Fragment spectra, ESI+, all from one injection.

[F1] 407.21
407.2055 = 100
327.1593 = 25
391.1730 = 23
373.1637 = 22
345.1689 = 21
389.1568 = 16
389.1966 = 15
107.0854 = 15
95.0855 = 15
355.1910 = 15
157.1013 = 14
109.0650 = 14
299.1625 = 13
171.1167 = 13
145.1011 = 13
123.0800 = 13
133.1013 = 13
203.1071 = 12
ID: Small ions: 171.1167 C13H15+, 157.1013 C12H13+, 145.1011 C11H13+, 107.0854 C8H11+, 95.0855 C7H11+. RT 415 s.

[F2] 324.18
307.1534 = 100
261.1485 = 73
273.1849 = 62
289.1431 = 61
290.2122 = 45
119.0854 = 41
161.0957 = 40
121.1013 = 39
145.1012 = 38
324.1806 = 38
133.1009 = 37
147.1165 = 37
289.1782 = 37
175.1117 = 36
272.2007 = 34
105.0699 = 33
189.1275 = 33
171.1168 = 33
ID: Small ions: 147.1165 C11H15+, 145.1012 C11H13+, 133.1009 C10H13+, 121.1013 C9H13+, 119.0854 C9H11+. RT 416 s.

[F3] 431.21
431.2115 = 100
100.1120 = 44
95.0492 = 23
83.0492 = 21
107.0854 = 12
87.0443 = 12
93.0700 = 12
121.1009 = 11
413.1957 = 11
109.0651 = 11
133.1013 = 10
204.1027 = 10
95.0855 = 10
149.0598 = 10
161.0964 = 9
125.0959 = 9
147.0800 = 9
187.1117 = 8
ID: Small ions: 121.1009 C9H13+, 107.0854 C8H11+, 100.1120 C6H14N+, 93.0700 C7H9+, 87.0443 C4H7O2+. RT 417 s.

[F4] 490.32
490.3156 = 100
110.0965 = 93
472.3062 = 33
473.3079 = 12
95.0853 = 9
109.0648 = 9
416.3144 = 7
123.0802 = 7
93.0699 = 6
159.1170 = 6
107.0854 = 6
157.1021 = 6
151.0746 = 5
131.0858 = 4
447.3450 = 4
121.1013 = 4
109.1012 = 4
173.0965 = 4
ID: Small ions: 159.1170 C12H15+, 110.0965 C7H12N+, 107.0854 C8H11+, 95.0853 C7H11+, 93.0699 C7H9+. RT 419 s.

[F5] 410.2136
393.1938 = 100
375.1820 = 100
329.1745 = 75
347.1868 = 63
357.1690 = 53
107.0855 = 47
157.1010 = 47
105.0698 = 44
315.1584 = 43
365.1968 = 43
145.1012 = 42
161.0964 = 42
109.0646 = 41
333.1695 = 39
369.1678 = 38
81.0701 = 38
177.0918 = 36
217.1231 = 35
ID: Small ions: 157.1010 C12H13+, 145.1012 C11H13+, 107.0855 C8H11+, 105.0698 C8H9+, 81.0701 C6H9+. RT 423 s.

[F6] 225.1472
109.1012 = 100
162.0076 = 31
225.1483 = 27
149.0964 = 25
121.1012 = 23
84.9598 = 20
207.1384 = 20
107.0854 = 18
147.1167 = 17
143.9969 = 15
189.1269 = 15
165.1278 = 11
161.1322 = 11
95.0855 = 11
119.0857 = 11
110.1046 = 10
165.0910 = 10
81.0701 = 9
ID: Small ions: 149.0964 C10H13O+, 147.1167 C11H15+, 121.1012 C9H13+, 109.1012 C8H13+, 107.0854 C8H11+. RT 426 s.

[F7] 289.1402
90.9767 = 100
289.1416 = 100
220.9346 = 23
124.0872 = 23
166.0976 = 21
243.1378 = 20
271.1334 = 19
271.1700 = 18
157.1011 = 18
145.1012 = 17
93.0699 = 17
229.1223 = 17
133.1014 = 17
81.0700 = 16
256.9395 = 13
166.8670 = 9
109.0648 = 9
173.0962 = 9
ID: Small ions: 145.1012 C11H13+, 133.1014 C10H13+, 93.0699 C7H9+, 81.0700 C6H9+. RT 428 s.

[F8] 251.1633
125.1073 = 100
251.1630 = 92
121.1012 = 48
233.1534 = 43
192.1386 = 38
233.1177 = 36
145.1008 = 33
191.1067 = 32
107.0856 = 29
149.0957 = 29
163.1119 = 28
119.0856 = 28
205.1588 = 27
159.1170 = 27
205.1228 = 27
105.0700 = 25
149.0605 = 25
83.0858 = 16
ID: Small ions: 159.1170 C12H15+, 145.1008 C11H13+, 121.1012 C9H13+, 119.0856 C9H11+, 107.0856 C8H11+. RT 433 s.

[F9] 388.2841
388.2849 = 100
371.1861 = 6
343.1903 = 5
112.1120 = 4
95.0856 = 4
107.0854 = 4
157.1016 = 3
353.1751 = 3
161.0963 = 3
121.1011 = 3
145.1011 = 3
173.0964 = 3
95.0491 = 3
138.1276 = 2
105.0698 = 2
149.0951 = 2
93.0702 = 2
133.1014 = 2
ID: Small ions: 157.1016 C12H13+, 121.1011 C9H13+, 112.1120 C7H14N+, 107.0854 C8H11+, 95.0856 C7H11+. RT 435 s.

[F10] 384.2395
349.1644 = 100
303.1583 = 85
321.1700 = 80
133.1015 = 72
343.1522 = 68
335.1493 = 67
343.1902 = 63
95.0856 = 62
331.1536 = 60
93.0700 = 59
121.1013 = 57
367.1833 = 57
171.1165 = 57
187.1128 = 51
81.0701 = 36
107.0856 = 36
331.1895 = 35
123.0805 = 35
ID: Small ions: 171.1165 C13H15+, 133.1015 C10H13+, 121.1013 C9H13+, 95.0856 C7H11+, 93.0700 C7H9+. RT 437 s.

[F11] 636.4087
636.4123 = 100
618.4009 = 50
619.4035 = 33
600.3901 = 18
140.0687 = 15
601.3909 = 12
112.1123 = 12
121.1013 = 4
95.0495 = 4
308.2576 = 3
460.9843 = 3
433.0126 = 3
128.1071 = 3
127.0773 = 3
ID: Small ions: 121.1013 C9H13+, 112.1123 C7H14N+, 95.0495 C6H7O+. RT 439 s.

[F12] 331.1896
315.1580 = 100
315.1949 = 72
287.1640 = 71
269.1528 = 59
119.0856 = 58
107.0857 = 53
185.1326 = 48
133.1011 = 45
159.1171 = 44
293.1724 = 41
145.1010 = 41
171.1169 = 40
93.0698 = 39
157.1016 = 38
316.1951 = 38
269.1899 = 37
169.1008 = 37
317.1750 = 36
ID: Small ions: 159.1171 C12H15+, 145.1010 C11H13+, 133.1011 C10H13+, 119.0856 C9H11+, 107.0857 C8H11+. RT 443 s.

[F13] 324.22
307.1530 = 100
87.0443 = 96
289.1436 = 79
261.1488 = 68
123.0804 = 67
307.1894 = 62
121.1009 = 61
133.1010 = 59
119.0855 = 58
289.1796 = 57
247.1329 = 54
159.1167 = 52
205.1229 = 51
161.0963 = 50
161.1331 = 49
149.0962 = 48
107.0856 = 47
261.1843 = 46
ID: Small ions: 159.1167 C12H15+, 133.1010 C10H13+, 121.1009 C9H13+, 119.0855 C9H11+, 87.0443 C4H7O2+. RT 448 s.

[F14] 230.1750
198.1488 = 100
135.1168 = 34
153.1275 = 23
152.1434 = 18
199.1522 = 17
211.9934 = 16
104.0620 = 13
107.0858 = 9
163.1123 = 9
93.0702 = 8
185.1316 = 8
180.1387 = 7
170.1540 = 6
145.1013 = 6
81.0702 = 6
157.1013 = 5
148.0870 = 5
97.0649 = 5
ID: Small ions: 152.1434 C10H18N+, 81.0702 C6H9+. RT 449 s.

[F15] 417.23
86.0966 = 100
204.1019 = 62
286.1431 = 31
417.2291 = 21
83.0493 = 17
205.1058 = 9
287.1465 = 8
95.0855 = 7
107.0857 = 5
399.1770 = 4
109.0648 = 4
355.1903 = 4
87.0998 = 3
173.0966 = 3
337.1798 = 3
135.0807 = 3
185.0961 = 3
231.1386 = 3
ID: Small ions: 95.0855 C7H11+, 86.0966 C5H12N+. Commonly read as 86.0966 (leucine or isoleucine immonium), though other structures fit. RT 450 s.

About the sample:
Source given for the study: environmental samples
Instrument: Q Exactive
Preparation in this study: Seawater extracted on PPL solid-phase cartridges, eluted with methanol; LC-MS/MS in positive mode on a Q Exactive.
Sample metadata: extract: PPL solid-phase extraction; method: positive mode; material: seawater dissolved organic matter
Title: Marine DOM Hawaii K-Bay Survey
Repository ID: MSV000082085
